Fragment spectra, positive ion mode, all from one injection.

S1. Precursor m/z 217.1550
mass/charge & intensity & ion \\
67.0167 & 0.02 &  \\
70.0654 & 0.14 & C4H8N+ \\
72.0813 & 0.03 &  \\
85.0283 & 0.02 &  \\
86.0966 & 1.00 & C5H12N+ \\
98.0126 & 0.03 &  \\
104.0704 & 0.03 &  \\
120.0804 & 0.04 &  \\
124.1117 & 0.06 & C8H14N+ (C2H7NO3 lost) \\
169.1335 & 0.13 & C9H17N2O+ (CH4O2 lost) \\
172.0795 & 0.11 &  \\
Call: Ion C10H21N2O3+, likely [M+H]+ of C10H20N2O3; structure open. RT = 60 s

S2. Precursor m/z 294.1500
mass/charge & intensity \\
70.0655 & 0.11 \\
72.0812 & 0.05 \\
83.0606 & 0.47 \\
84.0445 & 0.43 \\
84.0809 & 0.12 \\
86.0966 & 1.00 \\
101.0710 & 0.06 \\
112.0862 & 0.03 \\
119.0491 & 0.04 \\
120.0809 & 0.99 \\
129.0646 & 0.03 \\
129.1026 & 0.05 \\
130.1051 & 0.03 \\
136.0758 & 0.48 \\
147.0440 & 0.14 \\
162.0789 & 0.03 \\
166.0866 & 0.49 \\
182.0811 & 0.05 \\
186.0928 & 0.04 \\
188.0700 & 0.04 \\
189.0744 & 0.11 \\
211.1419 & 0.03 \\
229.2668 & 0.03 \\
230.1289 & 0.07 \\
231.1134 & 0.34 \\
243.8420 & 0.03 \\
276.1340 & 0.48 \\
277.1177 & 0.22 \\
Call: Low-mass fragments fit 136.0758 C8H10NO+, 120.0809 C8H10N+, 101.0710 C4H9N2O+, 86.0966 C5H12N+, 84.0809 C5H10N+, 84.0445 C4H6NO+, 83.0606 C4H7N2+, 70.0655 C4H8N+. Ranked ion formulas (unconfirmed): C19H20NO2+ (59% of fragment height). RT = 68 s

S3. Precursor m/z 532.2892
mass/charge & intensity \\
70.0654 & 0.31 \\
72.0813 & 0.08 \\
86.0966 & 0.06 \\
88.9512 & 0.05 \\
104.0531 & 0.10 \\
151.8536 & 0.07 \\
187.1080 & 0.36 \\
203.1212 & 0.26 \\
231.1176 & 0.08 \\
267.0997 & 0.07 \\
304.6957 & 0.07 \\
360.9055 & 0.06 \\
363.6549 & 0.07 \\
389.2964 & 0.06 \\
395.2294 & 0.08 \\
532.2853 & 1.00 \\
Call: Low-mass fragments fit 86.0966 C5H12N+, 72.0813 C4H10N+, 70.0654 C4H8N+. RT = 74 s

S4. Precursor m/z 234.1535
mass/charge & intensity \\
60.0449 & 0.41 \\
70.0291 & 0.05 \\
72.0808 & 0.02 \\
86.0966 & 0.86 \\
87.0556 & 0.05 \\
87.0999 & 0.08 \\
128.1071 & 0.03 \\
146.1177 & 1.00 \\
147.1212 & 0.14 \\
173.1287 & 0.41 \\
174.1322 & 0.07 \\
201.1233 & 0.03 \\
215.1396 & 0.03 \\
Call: Ion C10H21N2O4+, likely [M+H]+ of C10H20N2O4; structure open. Class: Carboxylic acids and derivatives. What was isolated is the M+1 isotope of that ion. RT = 85 s

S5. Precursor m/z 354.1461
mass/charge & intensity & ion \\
53.0477 & 0.04 &  \\
70.0654 & 0.36 & C4H8N+ \\
72.0814 & 0.07 & C4H10N+ \\
84.0810 & 0.25 & C5H10N+ \\
86.0965 & 0.13 & C5H12N+ \\
110.0717 & 0.10 & C5H8N3+ \\
166.9586 & 0.06 &  \\
354.1461 & 1.00 & precursor \\
Call: Best ion formula, uncertain: C19H20N3O4+. RT = 86 s

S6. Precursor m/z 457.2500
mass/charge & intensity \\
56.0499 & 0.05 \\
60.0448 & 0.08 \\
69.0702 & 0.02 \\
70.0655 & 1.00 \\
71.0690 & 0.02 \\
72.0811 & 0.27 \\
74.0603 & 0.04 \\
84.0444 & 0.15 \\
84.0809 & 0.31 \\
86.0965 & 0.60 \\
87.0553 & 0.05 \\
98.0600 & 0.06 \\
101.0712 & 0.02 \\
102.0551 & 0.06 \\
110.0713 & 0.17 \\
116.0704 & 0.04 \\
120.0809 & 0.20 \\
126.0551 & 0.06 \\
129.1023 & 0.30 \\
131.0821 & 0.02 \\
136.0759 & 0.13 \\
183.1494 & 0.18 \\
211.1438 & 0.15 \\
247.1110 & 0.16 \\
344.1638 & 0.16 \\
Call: Low-mass fragments fit 136.0759 C8H10NO+, 129.1023 C6H13N2O+, 126.0551 C6H8NO2+, 120.0809 C8H10N+, 110.0713 C5H8N3+, 102.0551 C4H8NO2+, 98.0600 C5H8NO+, 87.0553 C3H7N2O+, 86.0965 C5H12N+, 84.0809 C5H10N+, 84.0444 C4H6NO+, 72.0811 C4H10N+, 70.0655 C4H8N+, 60.0448 C2H6NO+. Ranked ion formulas (unconfirmed): C17H37N4O10+ (95% of fragment height). RT = 148 s

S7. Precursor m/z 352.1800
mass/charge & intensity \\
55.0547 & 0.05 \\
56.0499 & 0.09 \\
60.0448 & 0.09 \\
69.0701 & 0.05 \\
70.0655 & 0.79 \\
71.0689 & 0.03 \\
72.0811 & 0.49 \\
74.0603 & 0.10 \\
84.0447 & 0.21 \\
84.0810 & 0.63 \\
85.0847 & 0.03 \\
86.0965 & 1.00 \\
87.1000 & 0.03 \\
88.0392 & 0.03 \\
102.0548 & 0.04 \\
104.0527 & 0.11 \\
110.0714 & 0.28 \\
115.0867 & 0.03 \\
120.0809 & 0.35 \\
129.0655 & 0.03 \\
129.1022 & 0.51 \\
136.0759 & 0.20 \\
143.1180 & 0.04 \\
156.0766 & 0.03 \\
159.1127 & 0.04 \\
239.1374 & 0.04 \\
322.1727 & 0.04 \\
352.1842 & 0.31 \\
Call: Ranked ion formulas (unconfirmed): C16H26N5O2S+ (98% of fragment height). Top candidate: [M+H]+ of C16H25N5O2S. If C16H26N5O2S+: assigned ions: 159.1127 C7H15N2O2+, 143.1180 C7H15N2O+, 136.0759 C8H10NO+, 129.1022 C6H13N2O+, 120.0809 C8H10N+, 110.0714 C5H8N3+, 104.0527 C4H10NS+, 102.0548 C4H8NO2+, 86.0965 C5H12N+, 84.0810 C5H10N+, 84.0447 C4H6NO+, 74.0603 C3H8NO+, 72.0811 C4H10N+, 70.0655 C4H8N+, 69.0701 C5H9+, 60.0448 C2H6NO+, 56.0499 C3H6N+, 55.0547 C4H7+. RT = 150 s

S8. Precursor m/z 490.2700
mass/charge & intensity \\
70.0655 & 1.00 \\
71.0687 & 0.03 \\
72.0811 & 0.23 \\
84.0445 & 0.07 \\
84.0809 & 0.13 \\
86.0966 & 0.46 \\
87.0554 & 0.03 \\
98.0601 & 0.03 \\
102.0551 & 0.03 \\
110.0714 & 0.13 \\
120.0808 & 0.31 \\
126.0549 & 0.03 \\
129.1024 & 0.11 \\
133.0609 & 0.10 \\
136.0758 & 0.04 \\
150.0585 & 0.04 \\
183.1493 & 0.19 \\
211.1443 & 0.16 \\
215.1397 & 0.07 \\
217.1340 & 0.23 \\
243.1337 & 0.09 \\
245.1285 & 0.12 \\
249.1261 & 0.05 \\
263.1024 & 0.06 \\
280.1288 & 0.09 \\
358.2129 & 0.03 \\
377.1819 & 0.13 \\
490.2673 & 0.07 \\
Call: Low-mass fragments fit 129.1024 C6H13N2O+, 120.0808 C8H10N+, 110.0714 C5H8N3+, 86.0966 C5H12N+, 84.0809 C5H10N+, 84.0445 C4H6NO+, 72.0811 C4H10N+, 70.0655 C4H8N+. Ranked ion formulas (unconfirmed): C29H36N3O4+ (95% of fragment height). RT = 161 s

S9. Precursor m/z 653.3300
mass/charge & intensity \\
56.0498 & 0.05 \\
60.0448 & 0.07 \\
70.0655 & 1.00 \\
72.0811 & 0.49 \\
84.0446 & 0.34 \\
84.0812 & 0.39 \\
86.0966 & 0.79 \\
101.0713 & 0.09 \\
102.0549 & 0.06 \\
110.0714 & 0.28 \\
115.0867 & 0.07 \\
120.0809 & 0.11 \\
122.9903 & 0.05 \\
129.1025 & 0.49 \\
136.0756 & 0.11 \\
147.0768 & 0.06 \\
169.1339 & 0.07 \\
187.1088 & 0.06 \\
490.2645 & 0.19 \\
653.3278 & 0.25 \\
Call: Low-mass fragments fit 169.1339 C9H17N2O+, 147.0768 C5H11N2O3+, 129.1025 C6H13N2O+, 120.0809 C8H10N+, 115.0867 C5H11N2O+, 110.0714 C5H8N3+, 102.0549 C4H8NO2+, 101.0713 C4H9N2O+, 86.0966 C5H12N+, 84.0812 C5H10N+, 84.0446 C4H6NO+, 72.0811 C4H10N+, 70.0655 C4H8N+, 60.0448 C2H6NO+. RT = 162 s

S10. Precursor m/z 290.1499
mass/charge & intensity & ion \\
70.0654 & 0.11 & C4H8N+ \\
72.0811 & 0.05 & C4H10N+ \\
84.0810 & 0.05 & C5H10N+ \\
86.0966 & 0.06 & C5H12N+ \\
99.0554 & 0.12 & C4H7N2O+ \\
120.0808 & 0.07 & C8H10N+ \\
129.1022 & 0.06 & C6H13N2O+ \\
132.0807 & 0.07 & C9H10N+ \\
159.0919 & 0.08 & C10H11N2+ \\
160.0757 & 0.27 & C10H10NO+ \\
170.0598 & 0.08 & C11H8NO+ \\
187.0864 & 0.05 & C11H11N2O+ \\
202.0864 & 1.00 & C12H12NO2+ (C3H8N2O lost) \\
203.0894 & 0.05 &  \\
219.1132 & 0.40 & C12H15N2O2+ (C3H5NO lost) \\
290.1505 & 0.04 & precursor \\
Call: Likely COC(=O)C(Cc1c[nH]c2ccccc12)NC(=O)C(C)N or a close isomer (C15H19N3O3, [M+H]+). Class: Carboxylic acids and derivatives. RT = 164 s.
Structure candidates for C15H19N3O3 [M+H]+, most likely first: COC(=O)C(Cc1c[nH]c2ccccc12)NC(=O)C(C)N, p=0.76; none of these, p=0.24

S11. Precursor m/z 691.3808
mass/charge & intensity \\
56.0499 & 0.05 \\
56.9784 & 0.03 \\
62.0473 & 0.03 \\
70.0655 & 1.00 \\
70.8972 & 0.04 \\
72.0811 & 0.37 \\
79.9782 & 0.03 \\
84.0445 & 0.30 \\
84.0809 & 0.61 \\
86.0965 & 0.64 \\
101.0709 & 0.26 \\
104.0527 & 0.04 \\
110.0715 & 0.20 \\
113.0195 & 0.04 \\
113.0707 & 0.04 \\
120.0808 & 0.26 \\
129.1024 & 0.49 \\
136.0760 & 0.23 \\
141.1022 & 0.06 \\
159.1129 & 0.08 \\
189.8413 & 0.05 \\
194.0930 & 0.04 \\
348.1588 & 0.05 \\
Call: Low-mass fragments fit 159.1129 C7H15N2O2+, 141.1022 C7H13N2O+, 136.0760 C8H10NO+, 129.1024 C6H13N2O+, 120.0808 C8H10N+, 110.0715 C5H8N3+, 101.0709 C4H9N2O+, 86.0965 C5H12N+, 84.0809 C5H10N+, 84.0445 C4H6NO+, 72.0811 C4H10N+, 70.0655 C4H8N+, 56.0499 C3H6N+. RT = 166 s

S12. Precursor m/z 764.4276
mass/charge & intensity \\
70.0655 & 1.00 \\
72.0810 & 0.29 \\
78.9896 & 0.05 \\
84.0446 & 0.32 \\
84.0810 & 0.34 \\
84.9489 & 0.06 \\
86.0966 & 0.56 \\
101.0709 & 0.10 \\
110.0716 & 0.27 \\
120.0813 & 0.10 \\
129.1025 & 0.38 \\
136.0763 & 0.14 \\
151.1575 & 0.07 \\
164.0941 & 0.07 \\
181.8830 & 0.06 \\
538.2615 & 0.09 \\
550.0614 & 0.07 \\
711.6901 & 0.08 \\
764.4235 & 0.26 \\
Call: Low-mass fragments fit 136.0763 C8H10NO+, 129.1025 C6H13N2O+, 120.0813 C8H10N+, 110.0716 C5H8N3+, 101.0709 C4H9N2O+, 86.0966 C5H12N+, 84.0810 C5H10N+, 84.0446 C4H6NO+, 72.0810 C4H10N+, 70.0655 C4H8N+. RT = 174 s

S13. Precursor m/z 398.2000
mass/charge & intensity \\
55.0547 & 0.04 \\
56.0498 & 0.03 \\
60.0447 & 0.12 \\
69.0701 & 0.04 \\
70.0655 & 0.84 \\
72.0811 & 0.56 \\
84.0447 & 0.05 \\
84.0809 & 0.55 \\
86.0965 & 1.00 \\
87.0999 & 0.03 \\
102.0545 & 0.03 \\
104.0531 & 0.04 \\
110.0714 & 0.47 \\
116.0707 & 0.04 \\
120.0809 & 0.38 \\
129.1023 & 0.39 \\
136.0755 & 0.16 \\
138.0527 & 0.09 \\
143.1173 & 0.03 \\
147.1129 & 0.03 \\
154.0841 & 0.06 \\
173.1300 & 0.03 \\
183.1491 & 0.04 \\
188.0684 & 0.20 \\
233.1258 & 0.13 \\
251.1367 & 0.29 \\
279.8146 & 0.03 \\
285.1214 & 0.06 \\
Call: Low-mass fragments fit 129.1023 C6H13N2O+, 120.0809 C8H10N+, 110.0714 C5H8N3+, 86.0965 C5H12N+, 84.0809 C5H10N+, 84.0447 C4H6NO+, 72.0811 C4H10N+, 70.0655 C4H8N+, 60.0447 C2H6NO+. RT = 183 s

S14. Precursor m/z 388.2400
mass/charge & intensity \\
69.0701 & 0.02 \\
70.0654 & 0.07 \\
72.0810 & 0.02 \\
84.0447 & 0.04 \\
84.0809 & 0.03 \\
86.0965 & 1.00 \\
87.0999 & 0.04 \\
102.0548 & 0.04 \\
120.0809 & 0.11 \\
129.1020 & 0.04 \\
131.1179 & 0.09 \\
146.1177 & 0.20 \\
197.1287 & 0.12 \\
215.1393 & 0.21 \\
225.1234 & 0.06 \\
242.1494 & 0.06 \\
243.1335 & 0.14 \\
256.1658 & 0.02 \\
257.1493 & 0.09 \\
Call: Low-mass fragments fit 146.1177 C7H16NO2+, 131.1179 C6H15N2O+, 120.0809 C8H10N+, 86.0965 C5H12N+, 70.0654 C4H8N+. RT = 194 s

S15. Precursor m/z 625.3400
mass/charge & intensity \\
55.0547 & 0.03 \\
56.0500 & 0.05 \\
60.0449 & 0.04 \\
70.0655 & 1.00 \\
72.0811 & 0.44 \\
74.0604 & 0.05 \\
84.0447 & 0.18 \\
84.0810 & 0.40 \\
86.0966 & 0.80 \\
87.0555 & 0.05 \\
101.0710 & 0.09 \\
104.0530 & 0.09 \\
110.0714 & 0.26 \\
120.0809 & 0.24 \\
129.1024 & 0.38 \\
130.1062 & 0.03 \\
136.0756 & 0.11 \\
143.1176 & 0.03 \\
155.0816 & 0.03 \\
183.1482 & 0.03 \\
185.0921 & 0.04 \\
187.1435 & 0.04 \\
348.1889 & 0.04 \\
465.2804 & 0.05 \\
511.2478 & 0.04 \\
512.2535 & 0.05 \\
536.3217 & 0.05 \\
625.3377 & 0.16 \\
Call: Low-mass fragments fit 136.0756 C8H10NO+, 129.1024 C6H13N2O+, 120.0809 C8H10N+, 110.0714 C5H8N3+, 101.0710 C4H9N2O+, 87.0555 C3H7N2O+, 86.0966 C5H12N+, 84.0810 C5H10N+, 84.0447 C4H6NO+, 72.0811 C4H10N+, 70.0655 C4H8N+, 56.0500 C3H6N+. RT = 196 s

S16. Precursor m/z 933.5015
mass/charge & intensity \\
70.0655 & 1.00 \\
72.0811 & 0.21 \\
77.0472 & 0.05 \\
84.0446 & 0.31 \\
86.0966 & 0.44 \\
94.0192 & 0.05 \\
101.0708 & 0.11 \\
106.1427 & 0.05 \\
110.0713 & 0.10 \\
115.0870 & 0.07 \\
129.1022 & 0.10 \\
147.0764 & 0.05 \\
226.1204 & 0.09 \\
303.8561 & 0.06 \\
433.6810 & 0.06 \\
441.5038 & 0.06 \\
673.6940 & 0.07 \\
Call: Low-mass fragments fit 129.1022 C6H13N2O+, 115.0870 C5H11N2O+, 110.0713 C5H8N3+, 101.0708 C4H9N2O+, 86.0966 C5H12N+, 84.0446 C4H6NO+, 72.0811 C4H10N+, 70.0655 C4H8N+. RT = 201 s

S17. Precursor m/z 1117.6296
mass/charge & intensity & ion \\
52.9664 & 0.05 &  \\
61.0125 & 0.08 &  \\
70.0656 & 1.00 & C4H8N+ \\
75.0346 & 0.06 &  \\
84.0445 & 0.16 & C4H6NO+ \\
86.0965 & 0.13 & C5H12N+ \\
101.0711 & 0.15 & C4H9N2O+ \\
115.0868 & 0.13 & C5H11N2O+ \\
129.1027 & 0.08 & C6H13N2O+ \\
233.1806 & 0.08 &  \\
504.1631 & 0.09 &  \\
550.8975 & 0.08 &  \\
Call: Best ion formula, uncertain: C52H85N12O15+. This scan alone may not settle the call. RT = 210 s

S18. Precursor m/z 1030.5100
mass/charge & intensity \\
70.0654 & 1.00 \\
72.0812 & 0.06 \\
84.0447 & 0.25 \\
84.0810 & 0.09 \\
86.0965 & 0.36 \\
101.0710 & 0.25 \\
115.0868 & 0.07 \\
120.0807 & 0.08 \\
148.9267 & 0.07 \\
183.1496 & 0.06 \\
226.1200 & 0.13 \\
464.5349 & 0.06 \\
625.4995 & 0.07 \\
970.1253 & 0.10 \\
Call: Low-mass fragments fit 120.0807 C8H10N+, 115.0868 C5H11N2O+, 101.0710 C4H9N2O+, 86.0965 C5H12N+, 84.0810 C5H10N+, 84.0447 C4H6NO+, 72.0812 C4H10N+, 70.0654 C4H8N+. RT = 218 s

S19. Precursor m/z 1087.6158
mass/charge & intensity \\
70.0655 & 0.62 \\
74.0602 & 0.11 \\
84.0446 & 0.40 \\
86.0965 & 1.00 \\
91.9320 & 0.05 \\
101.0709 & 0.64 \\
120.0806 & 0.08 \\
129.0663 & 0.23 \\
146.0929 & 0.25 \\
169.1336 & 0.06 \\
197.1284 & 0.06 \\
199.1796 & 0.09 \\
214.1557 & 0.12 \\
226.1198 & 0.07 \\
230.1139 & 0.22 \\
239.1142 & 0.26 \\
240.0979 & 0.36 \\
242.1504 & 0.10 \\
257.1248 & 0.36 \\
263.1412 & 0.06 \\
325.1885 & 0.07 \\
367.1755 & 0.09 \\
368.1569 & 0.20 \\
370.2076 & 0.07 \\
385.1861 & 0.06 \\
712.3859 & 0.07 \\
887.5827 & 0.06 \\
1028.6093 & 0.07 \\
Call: Low-mass fragments fit 169.1336 C9H17N2O+, 129.0663 C5H9N2O2+, 120.0806 C8H10N+, 101.0709 C4H9N2O+, 86.0965 C5H12N+, 84.0446 C4H6NO+, 74.0602 C3H8NO+, 70.0655 C4H8N+. RT = 222 s

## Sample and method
Sample origin: Mus musculus
MS platform: Q Exactive
Method: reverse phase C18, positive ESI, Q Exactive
Material: stomach
Extract: methanol-water (1:1)
Study: ABX 3D Mouse Plates 1-16
Repository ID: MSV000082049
